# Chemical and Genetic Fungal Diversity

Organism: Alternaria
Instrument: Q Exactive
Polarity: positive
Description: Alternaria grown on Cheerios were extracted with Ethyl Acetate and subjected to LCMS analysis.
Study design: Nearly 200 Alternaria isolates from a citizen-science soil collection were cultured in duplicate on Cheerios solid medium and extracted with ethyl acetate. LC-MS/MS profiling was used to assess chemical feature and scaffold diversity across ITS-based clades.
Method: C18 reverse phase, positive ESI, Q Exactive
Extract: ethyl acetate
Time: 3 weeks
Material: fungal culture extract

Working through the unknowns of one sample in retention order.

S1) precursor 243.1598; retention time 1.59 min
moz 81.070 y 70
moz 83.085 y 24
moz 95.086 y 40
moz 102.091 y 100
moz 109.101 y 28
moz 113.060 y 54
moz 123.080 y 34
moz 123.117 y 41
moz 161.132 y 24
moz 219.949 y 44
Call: C13H23O4+; most likely C13H22O4 as [M+H]+. No structure assigned.

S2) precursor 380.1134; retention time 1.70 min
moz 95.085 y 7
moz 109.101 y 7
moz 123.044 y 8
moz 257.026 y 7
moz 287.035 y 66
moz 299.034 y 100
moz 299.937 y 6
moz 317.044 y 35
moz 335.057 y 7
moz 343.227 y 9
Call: Low-mass fragments fit 123.044 C7H7O2+, 109.101 C8H13+, 95.085 C7H11+. Candidate ion formulas, none certain: C21H18NO6+ (score 0.74, explains 65%). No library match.

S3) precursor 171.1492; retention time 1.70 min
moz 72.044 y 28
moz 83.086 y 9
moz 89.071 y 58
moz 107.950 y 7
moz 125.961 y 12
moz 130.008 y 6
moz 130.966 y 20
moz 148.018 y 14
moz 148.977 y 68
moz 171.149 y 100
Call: Ion formula probably C9H19N2O+.

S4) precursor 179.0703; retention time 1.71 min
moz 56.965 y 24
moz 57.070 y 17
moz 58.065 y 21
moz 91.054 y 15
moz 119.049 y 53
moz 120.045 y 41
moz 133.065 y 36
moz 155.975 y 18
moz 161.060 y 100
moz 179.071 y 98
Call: Precursor loses H2O to 161.060, CH2O2 to 133.065, C2H4O2 to 119.049. C10H11O3+; most likely C10H10O3 as [M+H]+. No structure assigned.

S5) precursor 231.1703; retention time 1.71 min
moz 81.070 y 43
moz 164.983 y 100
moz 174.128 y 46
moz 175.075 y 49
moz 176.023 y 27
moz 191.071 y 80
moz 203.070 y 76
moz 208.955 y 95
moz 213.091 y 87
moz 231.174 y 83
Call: Ion formula probably C11H23N2O3+. This scan alone may not settle the call.

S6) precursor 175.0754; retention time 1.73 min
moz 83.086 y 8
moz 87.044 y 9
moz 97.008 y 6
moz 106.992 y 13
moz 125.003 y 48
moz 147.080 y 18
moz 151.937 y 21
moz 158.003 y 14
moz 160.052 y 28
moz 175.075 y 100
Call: Precursor loses CO to 147.080. No confident formula. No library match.

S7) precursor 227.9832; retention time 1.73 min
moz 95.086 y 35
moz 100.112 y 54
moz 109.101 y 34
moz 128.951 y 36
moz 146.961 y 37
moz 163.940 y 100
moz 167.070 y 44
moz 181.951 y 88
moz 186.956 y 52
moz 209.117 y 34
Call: Probably not a sample metabolite as such: iron adduct ion, FeC6H8N2O4+.

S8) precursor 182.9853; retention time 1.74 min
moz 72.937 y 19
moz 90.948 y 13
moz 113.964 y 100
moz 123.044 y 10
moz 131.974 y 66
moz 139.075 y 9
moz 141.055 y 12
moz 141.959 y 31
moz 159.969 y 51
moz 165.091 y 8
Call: Reads as inorganic or metal-containing ion.
